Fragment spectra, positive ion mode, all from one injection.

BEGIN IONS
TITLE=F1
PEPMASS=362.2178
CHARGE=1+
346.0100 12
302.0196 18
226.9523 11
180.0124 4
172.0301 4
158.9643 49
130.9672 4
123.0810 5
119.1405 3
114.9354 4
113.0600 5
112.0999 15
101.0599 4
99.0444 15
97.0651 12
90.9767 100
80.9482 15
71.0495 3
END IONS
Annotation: Ion formula probably C17H32NO7+. A better scan would help confirm this. Much of the strong signal is not assigned to this ion. Retention 5.6 min.

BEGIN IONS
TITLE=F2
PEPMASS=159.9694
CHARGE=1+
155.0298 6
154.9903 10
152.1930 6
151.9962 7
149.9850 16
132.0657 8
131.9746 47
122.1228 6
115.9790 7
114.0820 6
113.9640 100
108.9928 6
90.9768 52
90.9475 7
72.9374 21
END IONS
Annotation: Reads as inorganic or metal-containing ion. Confidence 0.80. Retention 5.7 min.

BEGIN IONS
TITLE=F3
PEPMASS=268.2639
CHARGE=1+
268.2636 100 C17H34NO+ precursor
226.2534 37 C15H32N+ (C2H2O lost)
184.1004 14
123.1171 9 C9H15+
111.1171 11 C8H15+
109.1014 12 C8H13+
97.1012 29 C7H13+
90.9768 17
85.1013 10 C6H13+
83.0857 47 C6H11+
81.0700 9 C6H9+
80.9480 13
73.0399 45
71.0858 11 C5H11+
69.0702 39 C5H9+
60.0448 23 C2H6NO+
57.0704 17 C4H9+
55.0547 9 C4H7+
END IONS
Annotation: Ion formula probably C17H34NO+. This spectrum alone may not be enough to confirm it. Confidence 0.64. Retention 5.6 min.
Structure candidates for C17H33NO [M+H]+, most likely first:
- N-[(E)-pentadec-2-enyl]acetamide, CCCCCCCCCCCCC=CCNC(C)=O: 0.20
- other: 0.80

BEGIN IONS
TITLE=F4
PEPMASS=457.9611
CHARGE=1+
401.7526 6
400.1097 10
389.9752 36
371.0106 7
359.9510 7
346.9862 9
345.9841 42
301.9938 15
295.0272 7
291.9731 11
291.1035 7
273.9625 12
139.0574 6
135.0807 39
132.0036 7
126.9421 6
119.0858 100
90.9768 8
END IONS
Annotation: Reads as inorganic or metal-containing ion. A better scan would help confirm this. Confidence 0.78. Retention 5.8 min.

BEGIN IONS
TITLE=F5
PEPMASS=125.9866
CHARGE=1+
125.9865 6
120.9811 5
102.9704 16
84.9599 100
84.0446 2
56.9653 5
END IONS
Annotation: Reads as calcium adduct ion (CaC3H4NO2+). Confidence 0.65. Retention 5.5 min.

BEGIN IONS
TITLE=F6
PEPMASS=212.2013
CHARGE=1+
212.2013 100 C13H26NO+ precursor
170.1906 3 C11H24N+ (C2H2O lost)
170.1540 5 C10H20NO+ (C3H6 lost)
149.9405 3
147.9899 2
137.0967 2
131.9303 2
109.1013 2 C8H13+
109.0649 2 C7H9O+
107.0857 2 C8H11+
97.1013 4 C7H13+
88.9527 4
88.0758 13 C4H10NO+
83.0857 6 C6H11+
73.0399 13
69.0702 4 C5H9+
61.0401 3
55.0547 3 C4H7+
END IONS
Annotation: Likely formula C13H25NO ([M+H]+, ion C13H26NO+). Confidence 0.81. Retention 5.6 min.
Structure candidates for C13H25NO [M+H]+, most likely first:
- N-Ethyl-4-menthane-3-carboxamide, CCNC(=O)C1CC(C)CCC1C(C)C: 0.27
- other: 0.73

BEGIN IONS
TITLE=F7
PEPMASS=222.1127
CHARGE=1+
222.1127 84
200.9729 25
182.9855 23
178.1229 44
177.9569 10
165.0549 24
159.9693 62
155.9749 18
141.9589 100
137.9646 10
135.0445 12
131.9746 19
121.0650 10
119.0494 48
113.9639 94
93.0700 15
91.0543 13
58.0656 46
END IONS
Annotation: Ion formula probably C12H16NO3+. Much of the strong signal is not assigned to this ion. Retention 5.6 min.

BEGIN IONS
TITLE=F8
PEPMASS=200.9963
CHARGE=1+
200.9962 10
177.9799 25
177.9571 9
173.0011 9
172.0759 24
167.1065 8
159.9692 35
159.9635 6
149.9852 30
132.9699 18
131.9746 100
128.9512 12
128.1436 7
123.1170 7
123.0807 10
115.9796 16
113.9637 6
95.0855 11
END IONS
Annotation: Reads as inorganic or metal-containing ion. Confidence 0.80. Retention 5.7 min.

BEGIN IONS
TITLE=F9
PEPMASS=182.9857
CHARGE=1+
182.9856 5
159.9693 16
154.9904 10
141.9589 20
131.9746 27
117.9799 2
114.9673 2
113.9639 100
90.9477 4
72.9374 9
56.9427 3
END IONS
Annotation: Reads as inorganic or metal-containing ion. Confidence 0.80. Retention 5.5 min.

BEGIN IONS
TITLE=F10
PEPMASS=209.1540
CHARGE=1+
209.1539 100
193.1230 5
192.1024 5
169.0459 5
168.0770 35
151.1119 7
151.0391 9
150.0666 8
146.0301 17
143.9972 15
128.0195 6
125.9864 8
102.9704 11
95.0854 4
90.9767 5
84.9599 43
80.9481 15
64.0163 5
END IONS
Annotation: Ion formula probably C13H21O2+. This spectrum alone may not be enough to confirm it. Much of the strong signal is not assigned to this ion. Retention 5.7 min.

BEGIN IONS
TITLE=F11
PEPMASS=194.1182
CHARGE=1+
194.1181 100 C11H16NO2+ precursor
172.9778 15
154.9669 4
149.9617 11
136.1205 4
135.1172 27 C10H15+ (CHNO2 lost)
135.0444 48 C8H7O2+ (C3H9N lost)
131.9745 4
131.9512 9
130.0173 9
126.9723 9
125.9645 6
113.9639 13
107.0857 5 C8H11+ (C3H5NO2 lost)
91.8907 4
89.0598 9
83.9300 5
58.0656 16 C3H8N+
END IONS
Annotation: Likely formula C11H15NO2 ([M+H]+, ion C11H16NO2+). A better scan would help confirm this. Confidence 0.75. Retention 5.7 min.

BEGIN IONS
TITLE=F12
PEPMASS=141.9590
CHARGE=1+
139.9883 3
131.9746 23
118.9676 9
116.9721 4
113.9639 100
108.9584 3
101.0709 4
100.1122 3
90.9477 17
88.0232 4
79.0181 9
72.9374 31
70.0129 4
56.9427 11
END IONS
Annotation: Reads as inorganic or metal-containing ion. Confidence 0.80. Retention 5.6 min.

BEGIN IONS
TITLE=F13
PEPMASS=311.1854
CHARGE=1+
311.1848 8 C17H27O5+ precursor
293.1748 9 C17H25O4+ (H2O lost)
266.9114 5
255.1228 10 C13H19O5+ (C4H8 lost)
248.9008 7
238.1152 18
237.1122 70 C13H17O4+ (C4H10O lost)
210.1205 15
209.1175 100 C12H17O3+
192.9115 4
153.0547 9 C8H9O3+
123.0807 5 C8H11O+
123.0416 3
111.0445 3
91.8922 3
91.8898 5
90.9767 7
57.0703 14 C4H9+
END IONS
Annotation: Likely formula C17H26O5 ([M+H]+, ion C17H27O5+). Confidence 0.79. Retention 5.6 min.

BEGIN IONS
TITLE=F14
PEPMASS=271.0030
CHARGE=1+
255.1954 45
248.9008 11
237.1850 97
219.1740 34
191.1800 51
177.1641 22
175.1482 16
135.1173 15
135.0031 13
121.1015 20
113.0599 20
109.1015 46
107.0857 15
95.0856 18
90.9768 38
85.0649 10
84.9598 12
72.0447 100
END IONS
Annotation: Ion formula probably C10H11N2OS3+. A better scan would help confirm this. Much of the strong signal is not assigned to this ion. Retention 5.6 min.

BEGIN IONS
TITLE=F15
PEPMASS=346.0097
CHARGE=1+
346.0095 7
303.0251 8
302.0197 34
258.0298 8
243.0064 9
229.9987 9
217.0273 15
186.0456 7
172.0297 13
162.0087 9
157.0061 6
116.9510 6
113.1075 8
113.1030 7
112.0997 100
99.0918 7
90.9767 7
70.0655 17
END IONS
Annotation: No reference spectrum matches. No confident formula. Losses from the precursor: CO2 to 302.0197. Small ions: 113.1075 C6H13N2+, 99.0918 C5H11N2+, 70.0655 C4H8N+. Often a marker: 70.0655 (proline immonium); isomers are possible. Retention 5.7 min.

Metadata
Organism: Rattus norvegicus
MS platform: Q Exactive
Sample metadata: sex: male; time: baseline
Title: Nicotine Feeding Response Metabolomics
